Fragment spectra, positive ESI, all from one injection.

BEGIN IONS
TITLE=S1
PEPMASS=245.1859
72.0812 23 C4H10N+
86.0971 31 C5H12N+
91.0545 25 C7H7+
119.0851 100 C9H11+
133.1005 34 C10H13+
135.1172 32 C10H15+
137.0956 59 C9H13O+
146.1174 15 C7H16NO2+
161.0957 28
165.0909 21
END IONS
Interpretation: Likely formula C12H24N2O3 ([M+H]+, ion C12H25N2O3+). Class: Carboxylic acids and derivatives. This scan alone may not settle the call. (p = 0.87). RT = 3.2 min

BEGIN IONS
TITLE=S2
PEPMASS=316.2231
84.0813 14 C5H10N+
86.0966 100 C5H12N+
120.0807 33 C8H10N+
156.0805 45 C11H10N+
157.1338 84 C8H17N2O+
158.0937 12
190.1458 33 C12H18N2+•
220.1689 23 C14H22NO+
238.0685 12
241.1036 11
END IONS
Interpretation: Ion formula probably C15H30N3O4+. This scan alone may not settle the call. (p = 0.80). RT = 3.1 min

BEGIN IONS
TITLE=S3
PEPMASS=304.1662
72.0814 58 C4H10N+
86.0967 41 C5H12N+
129.1022 19 C6H13N2O+
132.0807 41 C9H10N+
132.1015 47 C6H14NO2+
143.1179 45 C7H15N2O+
144.0819 35
146.0609 34
159.0917 100 C10H11N2+
203.1388 26
END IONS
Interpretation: [M+H]+ of C16H21N3O3; a weak lead is Val-trp, CC(C)C(N)C(=O)NC(Cc1c[nH]c2ccccc12)C(=O)O or something close to it. (p = 0.57). RT = 2.9 min.
Possible structures for C16H21N3O3 [M+H]+ (probability): Val-trp, CC(C)C(N)C(=O)NC(Cc1c[nH]c2ccccc12)C(=O)O, p=57%; not listed, p=43%

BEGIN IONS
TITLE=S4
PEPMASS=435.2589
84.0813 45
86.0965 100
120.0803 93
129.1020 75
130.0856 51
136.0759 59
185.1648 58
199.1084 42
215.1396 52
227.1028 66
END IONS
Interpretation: Low-mass fragments fit 136.0759 C8H10NO+, 120.0803 C8H10N+, 86.0965 C5H12N+, 84.0813 C5H10N+. Often a marker: 136.0759 (tyrosine immonium), 120.0803 (phenylalanine immonium), 86.0965 (leucine or isoleucine immonium); isomers are possible. No formula scored well. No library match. RT = 3.1 min

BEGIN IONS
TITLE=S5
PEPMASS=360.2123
72.0817 56 C4H10N+
86.0967 100 C5H12N+
102.0553 41 C4H8NO2+
120.0808 44 C8H10N+
129.1019 51 C6H13N2O+
132.1014 65 C6H14NO2+
143.1178 64 C7H15N2O+
197.1290 61 C10H17N2O2+
201.1226 90 C9H17N2O3+
243.1335 85 C11H19N2O4+
END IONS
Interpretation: [M+H]+ of C16H29N3O6; a weak lead is Glu-Leu-Val, CC(C)CC(NC(=O)C(N)CCC(=O)O)C(=O)NC(C(=O)O)C(C)C or something close to it. (p = 0.51). RT = 3.0 min.
Possible structures for C16H29N3O6 [M+H]+ (probability): Val-Glu-Leu, CC(C)CC(NC(=O)C(CCC(=O)O)NC(=O)C(N)C(C)C)C(=O)O, p=11%; Glu-Leu-Val, CC(C)CC(NC(=O)C(N)CCC(=O)O)C(=O)NC(C(=O)O)C(C)C, p=6%; Val-Glu-Ile, CCC(C)C(NC(=O)C(CCC(=O)O)NC(=O)C(N)C(C)C)C(=O)O, p=6%; Glu-Val-Leu, CC(C)CC(NC(=O)C(NC(=O)C(N)CCC(=O)O)C(C)C)C(=O)O, p=4%; Glu-Ile-Val, CCC(C)C(NC(=O)C(N)CCC(=O)O)C(=O)NC(C(=O)O)C(C)C, p=3%; not listed, p=70%

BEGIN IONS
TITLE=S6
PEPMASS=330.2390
72.0809 100 C4H10N+
86.0966 40 C5H12N+
110.0702 10 C5H8N3+
120.0799 11 C8H10N+
132.1010 10 C6H14NO2+
171.1492 96 C9H19N2O+
173.1285 10 C8H17N2O2+
185.1645 21 C10H21N2O+
199.1424 15 C10H19N2O2+
231.1701 14 C11H23N2O3+
END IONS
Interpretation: Likely formula C16H31N3O4 ([M+H]+, ion C16H32N3O4+). (p = 0.94). RT = 3.1 min.
Possible structures for C16H31N3O4 [M+H]+ (probability): Val-Val-Leu, CC(C)CC(NC(=O)C(NC(=O)C(N)C(C)C)C(C)C)C(=O)O, p=29%; Val-Val-Ile, CCC(C)C(NC(=O)C(NC(=O)C(N)C(C)C)C(C)C)C(=O)O, p=18%; not listed, p=53%

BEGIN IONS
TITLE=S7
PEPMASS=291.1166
120.0812 11 C8H10N+
130.0662 21
144.0805 93 C10H10N+
146.0592 27 C9H8NO+
156.0798 30 C11H10N+
168.0799 15 C12H10N+
169.0847 11
170.0960 100 C12H12N+
171.0996 10
188.0708 14 C11H10NO2+
END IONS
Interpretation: Likely formula C15H18N2O2S ([M+H]+, ion C15H19N2O2S+). (p = 0.86). RT = 3.4 min.
Possible structures for C15H18N2O2S [M+H]+ (probability): CSCCC1NC(C(=O)O)Cc2c1[nH]c1ccccc21 (in silico), p=18%; not listed, p=82%

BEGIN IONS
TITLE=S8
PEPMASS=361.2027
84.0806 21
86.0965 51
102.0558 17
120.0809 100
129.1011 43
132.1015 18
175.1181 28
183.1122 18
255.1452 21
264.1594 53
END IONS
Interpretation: Low-mass fragments fit 120.0809 C8H10N+, 102.0558 C4H8NO2+, 86.0965 C5H12N+, 84.0806 C5H10N+. Often a marker: 120.0809 (phenylalanine immonium), 86.0965 (leucine or isoleucine immonium), 84.0806 (lysine or pipecolate immonium); isomers are possible. No formula scored well. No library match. RT = 3.0 min

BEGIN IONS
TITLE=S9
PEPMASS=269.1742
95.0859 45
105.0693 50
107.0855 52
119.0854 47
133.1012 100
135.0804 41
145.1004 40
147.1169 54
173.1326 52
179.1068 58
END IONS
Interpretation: Low-mass fragments fit 147.1169 C11H15+, 133.1012 C10H13+, 119.0854 C9H11+, 107.0855 C8H11+, 105.0693 C8H9+, 95.0859 C7H11+. No formula scored well. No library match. RT = 2.9 min

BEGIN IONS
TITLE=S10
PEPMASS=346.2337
86.0964 52 C5H12N+
101.0713 16 C4H9N2O+
120.0811 8 C8H10N+
132.1008 10 C6H14NO2+
142.1232 22 C8H16NO+
143.1183 9 C7H15N2O+
172.1143 7
187.1438 100 C9H19N2O2+
188.1473 12
233.1494 9 C10H21N2O4+
END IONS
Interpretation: Likely formula C16H31N3O5 ([M+H]+, ion C16H32N3O5+). This scan alone may not settle the call. (p = 0.71). RT = 3.2 min.
Possible structures for C16H31N3O5 [M+H]+ (probability): Thr-Ile-Ile, CCC(C)C(NC(=O)C(NC(=O)C(N)C(C)O)C(C)CC)C(=O)O, p=18%; Thr-Leu-Ile, CCC(C)C(NC(=O)C(CC(C)C)NC(=O)C(N)C(C)O)C(=O)O, p=8%; Thr-Ile-Leu, CCC(C)C(NC(=O)C(N)C(C)O)C(=O)NC(CC(C)C)C(=O)O, p=6%; Ile-Thr-Ile, CCC(C)C(N)C(=O)NC(C(=O)NC(C(=O)O)C(C)CC)C(C)O, p=4%; not listed, p=64%

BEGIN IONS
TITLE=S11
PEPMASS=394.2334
86.0965 100 C5H12N+
110.0709 28 C5H8N3+
120.0808 43 C8H10N+
136.0755 38 C8H10NO+
167.0814 63 C8H11N2O2+
182.1294 35
183.1121 30 C9H15N2O2+
185.0909 28 C8H13N2O3+
185.1649 52 C10H21N2O+
279.1339 62 C14H19N2O4+
END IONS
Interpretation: Ion formula probably C20H32N3O5+. (p = 0.67). RT = 2.9 min

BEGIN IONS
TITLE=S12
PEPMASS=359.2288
86.0966 100 C5H12N+
120.0803 20 C8H10N+
138.0908 20 C8H12NO+
141.1022 57 C7H13N2O+
155.1176 84 C8H15N2O+
172.1158 32
183.1123 67 C9H15N2O2+
200.1394 97 C9H18N3O2+
201.1237 52 C9H17N2O3+
217.1364 30
END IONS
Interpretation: [M+H]+ of C16H30N4O5; a weak lead is Asn-Ile-Leu, CCC(C)C(NC(=O)C(N)CC(N)=O)C(=O)NC(CC(C)C)C(=O)O or something close to it. (p = 0.52). RT = 3.2 min

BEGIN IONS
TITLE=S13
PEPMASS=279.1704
86.0967 23 C5H12N+
103.0543 10 C8H7+
120.0805 100 C8H10N+
121.0836 8
166.0860 5 C9H12NO2+
END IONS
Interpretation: [M+H]+ of C15H22N2O3; a weak lead is H-Phe-Leu-OH, CC(C)CC(NC(=O)C(N)Cc1ccccc1)C(=O)O or something close to it. Class: Carboxylic acids and derivatives. (p = 0.55). RT = 3.2 min

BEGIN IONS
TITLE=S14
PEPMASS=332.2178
86.0968 46 C5H12N+
87.0554 4 C3H7N2O+
120.0803 5 C8H10N+
128.1071 11 C7H14NO+
132.1012 4 C6H14NO2+
173.1282 100 C8H17N2O2+
174.1319 8
201.1245 4
END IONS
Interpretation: [M+H]+ of C15H29N3O5; a weak lead is Ser-Ile-Leu, CCC(C)C(NC(=O)C(N)CO)C(=O)NC(CC(C)C)C(=O)O or something close to it. (p = 0.51). RT = 3.2 min.
Possible structures for C15H29N3O5 [M+H]+ (probability): Ser-Ile-Ile, CCC(C)C(NC(=O)C(NC(=O)C(N)CO)C(C)CC)C(=O)O, p=16%; Ser-Ile-Leu, CCC(C)C(NC(=O)C(N)CO)C(=O)NC(CC(C)C)C(=O)O, p=10%; Ser-Leu-Leu, CC(C)CC(NC(=O)C(CC(C)C)NC(=O)C(N)CO)C(=O)O, p=4%; Ser-Leu-Ile, CCC(C)C(NC(=O)C(CC(C)C)NC(=O)C(N)CO)C(=O)O, p=4%; not listed, p=66%

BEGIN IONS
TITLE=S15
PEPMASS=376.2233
70.0654 18 C4H8N+
86.0966 28 C5H12N+
104.0532 14 C4H10NS+
110.0703 7 C5H8N3+
120.0804 23 C8H10N+
169.1341 13 C9H17N2O+
172.1154 29 C9H18NS+
217.1365 41 C10H21N2OS+
263.1387 100
264.1409 13
END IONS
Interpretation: Ion formula probably C17H34N3O4S+. This scan alone may not settle the call. (p = 0.72). RT = 3.5 min

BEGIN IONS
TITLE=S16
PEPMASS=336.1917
72.0816 36 C4H10N+
86.0975 33
120.0808 72 C8H10N+
130.0660 29
132.0804 34 C9H10N+
143.1180 69 C7H15N2O+
159.0909 100 C10H11N2+
170.0604 44 C11H8NO+
201.1222 43 C9H17N2O3+
207.0660 34 C11H11O4+
END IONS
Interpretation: [M+H]+ of C17H25N3O4; a weak lead is Ala-Val-Phe, CC(N)C(=O)NC(C(=O)NC(Cc1ccccc1)C(=O)O)C(C)C or something close to it. (p = 0.52). RT = 3.1 min.
Possible structures for C17H25N3O4 [M+H]+ (probability): Gly-Leu-Phe, CC(C)CC(NC(=O)CN)C(=O)NC(Cc1ccccc1)C(=O)O, p=14%; Ala-Val-Phe, CC(N)C(=O)NC(C(=O)NC(Cc1ccccc1)C(=O)O)C(C)C, p=6%; Val-Ala-Phe, CC(NC(=O)C(N)C(C)C)C(=O)NC(Cc1ccccc1)C(=O)O, p=6%; Leu-Gly-Phe, CC(C)CC(N)C(=O)NCC(=O)NC(Cc1ccccc1)C(=O)O, p=3%; not listed, p=71%

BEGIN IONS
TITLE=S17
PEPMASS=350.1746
86.0964 8 C5H12N+
87.0553 11 C3H7N2O+
98.0607 5 C5H8NO+
104.0524 11 C4H10NS+
120.0809 6 C8H10N+
129.1008 6
143.0812 100 C6H11N2O2+
144.0828 7
162.0557 10 C9H8NO2+
191.0839 21 C7H15N2O2S+
END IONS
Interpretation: [M+H]+ of C14H27N3O5S; a weak lead is Ser-Met-Leu, CSCCC(NC(=O)C(N)CO)C(=O)NC(CC(C)C)C(=O)O or something close to it. Class: Carboxylic acids and derivatives. (p = 0.51). RT = 2.9 min.
Possible structures for C14H27N3O5S [M+H]+ (probability): Ser-Met-Leu, CSCCC(NC(=O)C(N)CO)C(=O)NC(CC(C)C)C(=O)O, p=11%; Ser-Met-Ile, CCC(C)C(NC(=O)C(CCSC)NC(=O)C(N)CO)C(=O)O, p=5%; not listed, p=84%

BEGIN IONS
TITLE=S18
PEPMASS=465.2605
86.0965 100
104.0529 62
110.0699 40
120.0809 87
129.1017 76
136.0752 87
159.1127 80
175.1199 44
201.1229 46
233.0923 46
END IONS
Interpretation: Low-mass fragments fit 120.0809 C8H10N+, 86.0965 C5H12N+. Often a marker: 120.0809 (phenylalanine immonium), 86.0965 (leucine or isoleucine immonium); isomers are possible. No formula scored well. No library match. RT = 3.0 min

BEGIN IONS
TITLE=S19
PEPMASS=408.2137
84.0451 14 C4H6NO+
86.0963 65 C5H12N+
102.0549 26 C4H8NO2+
120.0808 100 C8H10N+
136.0743 11
166.0861 56 C9H12NO2+
170.1164 15 C9H16NO2+
197.1286 53 C10H17N2O2+
215.1388 92 C10H19N2O3+
216.1415 15
END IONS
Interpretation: [M+H]+ of C20H29N3O6; a weak lead is Glu-Ile-Phe, CCC(C)C(NC(=O)C(N)CCC(=O)O)C(=O)NC(Cc1ccccc1)C(=O)O or something close to it. Class: Polypeptides. (p = 0.53). RT = 3.4 min.
Possible structures for C20H29N3O6 [M+H]+ (probability): Glu-Leu-Phe, CC(C)CC(NC(=O)C(N)CCC(=O)O)C(=O)NC(Cc1ccccc1)C(=O)O, p=30%; Glu-Ile-Phe, CCC(C)C(NC(=O)C(N)CCC(=O)O)C(=O)NC(Cc1ccccc1)C(=O)O, p=28%; not listed, p=42%

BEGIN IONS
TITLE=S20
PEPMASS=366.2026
86.0968 34 C5H12N+
87.0554 6 C3H7N2O+
110.0700 5 C5H8N3+
120.0803 39 C8H10N+
121.0835 5
128.1062 10 C7H14NO+
136.0763 7 C8H10NO+
166.0858 8 C9H12NO2+
173.1283 100 C8H17N2O2+
174.1306 7
END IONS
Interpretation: [M+H]+ of C18H27N3O5; a weak lead is Leu-Ser-Phe, CC(C)CC(N)C(=O)NC(CO)C(=O)NC(Cc1ccccc1)C(=O)O or something close to it. (p = 0.51). RT = 3.5 min

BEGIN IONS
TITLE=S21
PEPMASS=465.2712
72.0811 10 C4H10N+
86.0966 7 C5H12N+
120.0803 9 C8H10N+
136.0756 100 C8H10NO+
137.0789 10
207.1127 74 C11H15N2O2+
208.1161 9
231.1705 11 C11H23N2O3+
235.1071 29 C12H15N2O3+
235.1438 7 C13H19N2O2+
END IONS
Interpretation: Ion formula probably C23H37N4O6+. (p = 0.83). RT = 3.4 min

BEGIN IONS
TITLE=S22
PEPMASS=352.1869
120.0807 51 C8H10N+
130.0651 85 C9H8N+
136.0753 77 C8H10NO+
150.0547 86 C8H8NO2+
152.0707 100 C8H10NO2+
159.1126 49 C7H15N2O2+
163.0862 43 C9H11N2O+
164.0710 70 C9H10NO2+
249.1030 43 C16H13N2O+
281.1289 36 C17H17N2O2+
END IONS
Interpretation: [M+H]+ of C17H25N3O5; a weak lead is Ser-Val-Phe, CC(C)C(NC(=O)C(N)CO)C(=O)NC(Cc1ccccc1)C(=O)O or something close to it. (p = 0.51). RT = 3.0 min.
Possible structures for C17H25N3O5 [M+H]+ (probability): Val-Ser-Phe, CC(C)C(N)C(=O)NC(CO)C(=O)NC(Cc1ccccc1)C(=O)O, p=15%; Ser-Val-Phe, CC(C)C(NC(=O)C(N)CO)C(=O)NC(Cc1ccccc1)C(=O)O, p=6%; not listed, p=79%

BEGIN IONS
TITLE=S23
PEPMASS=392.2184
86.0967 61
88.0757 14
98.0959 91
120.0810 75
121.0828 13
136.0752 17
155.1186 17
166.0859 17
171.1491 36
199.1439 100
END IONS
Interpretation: Low-mass fragments fit 155.1186 C8H15N2O+, 120.0810 C8H10N+, 98.0959 C6H12N+, 88.0757 C4H10NO+, 86.0967 C5H12N+. Often a marker: 120.0810 (phenylalanine immonium), 86.0967 (leucine or isoleucine immonium); isomers are possible. Candidate ion formulas, none certain: C20H30N3O5+ (90% of fragment height). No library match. RT = 3.3 min

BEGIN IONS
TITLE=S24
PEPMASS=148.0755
77.0391 9 C6H5+ phenyl
94.0650 18 C6H8N+
103.0542 48 C8H7+
104.0551 5
106.0651 100 C7H8N+
107.0683 9
120.0806 13 C8H10N+
130.0652 71 C9H8N+
131.0683 5
148.0757 52 precursor
END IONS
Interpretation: Likely O=C1CCc2ccccc2N1 (C9H9NO, [M+H]+). Class: Quinolines and derivatives. (p = 0.82). RT = 3.4 min.
Possible structures for C9H9NO [M+H]+ (probability): O=C1CCc2ccccc2N1, p=82%; not listed, p=18%

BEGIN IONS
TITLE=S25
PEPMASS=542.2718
86.0967 18 C5H12N+
187.1440 32 C9H19N2O2+
215.1392 50 C10H19N2O3+
229.1183 17 C10H17N2O4+
236.1126 100 C9H18NO6+
265.1546 17 C14H21N2O3+
279.1702 19 C15H23N2O3+
313.1750 15 C15H25N2O5+
331.1866 16 C15H27N2O6+
349.1963 27 C15H29N2O7+
END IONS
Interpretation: Likely formula C25H39N3O10 ([M+H]+, ion C25H40N3O10+). (p = 0.90). RT = 3.3 min.
Possible structures for C25H39N3O10 [M+H]+ (probability): CC(C)CC(NC(=O)C(NCC(=O)C(O)C(O)C(O)CO)C(C)O)C(=O)NC(Cc1ccccc1)C(=O)O (in silico), p=15%; CCC(C)C(NC(=O)C(NCC(=O)C(O)C(O)C(O)CO)C(C)O)C(=O)NC(Cc1ccccc1)C(=O)O (in silico), p=3%; not listed, p=82%

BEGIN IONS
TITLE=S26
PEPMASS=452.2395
86.0966 13 C5H12N+
100.0756 40 C5H10NO+
120.0812 11 C8H10N+
146.0810 100 C6H12NO3+
147.0841 7
213.1591 6 C11H21N2O2+
241.1547 5 C12H21N2O3+
259.1642 21 C12H23N2O4+
END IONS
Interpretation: Likely formula C22H33N3O7 ([M+H]+, ion C22H34N3O7+). Class: Carboxylic acids and derivatives. (p = 0.87). RT = 3.5 min

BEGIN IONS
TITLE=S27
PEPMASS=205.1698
84.0804 2 C5H10N+
103.0547 1 C8H7+
120.0807 3 C8H10N+
121.0813 1
149.1072 13 C9H13N2+
150.1143 9 C9H14N2+•
163.1242 3
164.1299 1
177.1388 1 C11H17N2+
205.1699 100 precursor
END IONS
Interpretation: Composition C13H21N2+; not identified further. This scan alone may not settle the call. (p = 0.94). RT = 3.1 min

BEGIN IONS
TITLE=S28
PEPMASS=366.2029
86.0968 7 C5H12N+
101.0710 6 C4H9N2O+
110.0706 11 C5H8N3+
120.0808 12 C8H10N+
128.1076 7 C7H14NO+
129.1023 7 C6H13N2O+
136.0756 100 C8H10NO+
137.0788 8
173.1279 34 C8H17N2O2+
207.1124 14 C11H15N2O2+
END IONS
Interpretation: Likely formula C18H27N3O5 ([M+H]+, ion C18H28N3O5+). (p = 0.98). RT = 3.0 min.
Possible structures for C18H27N3O5 [M+H]+ (probability): Ala-Tyr-Leu, CC(C)CC(NC(=O)C(Cc1ccc(O)cc1)NC(=O)C(C)N)C(=O)O, p=5%; Ala-Tyr-Ile, CCC(C)C(NC(=O)C(Cc1ccc(O)cc1)NC(=O)C(C)N)C(=O)O, p=4%; Tyr-Ala-Leu, CC(C)CC(NC(=O)C(C)NC(=O)C(N)Cc1ccc(O)cc1)C(=O)O, p=4%; not listed, p=87%

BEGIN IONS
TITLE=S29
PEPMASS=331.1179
121.0647 8 C8H9O+
123.0441 34 C7H7O2+
149.0596 100 C9H9O2+
150.0628 8
152.0706 49
161.0602 37 C10H9O2+
165.0544 9 C9H9O3+
170.0807 21
280.0734 6
295.0959 7 C18H15O4+
END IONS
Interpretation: Ion formula probably C18H19O6+. This scan alone may not settle the call. (p = 0.87). RT = 3.4 min

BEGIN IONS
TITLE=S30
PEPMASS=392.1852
84.0807 30 C5H10N+
86.0965 46 C5H12N+
104.0520 37 C4H10NS+
120.0802 88 C8H10N+
129.1013 50 C6H13N2O+
136.0752 100 C8H10NO+
146.0602 26 C9H8NO+
188.0726 45 C8H14NO2S+
197.1292 27 C10H17N2O2+
233.0952 40 C9H17N2O3S+
END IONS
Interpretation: Likely formula C16H29N3O6S ([M+H]+, ion C16H30N3O6S+). (p = 0.88). RT = 3.1 min

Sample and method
Sample origin: Mus musculus
MS platform: maXis
Preparation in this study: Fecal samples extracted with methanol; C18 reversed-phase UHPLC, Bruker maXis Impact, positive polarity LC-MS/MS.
Material: feces
Method: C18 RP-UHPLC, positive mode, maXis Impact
Extract: methanol
Data set: SEED Mouse Fecal
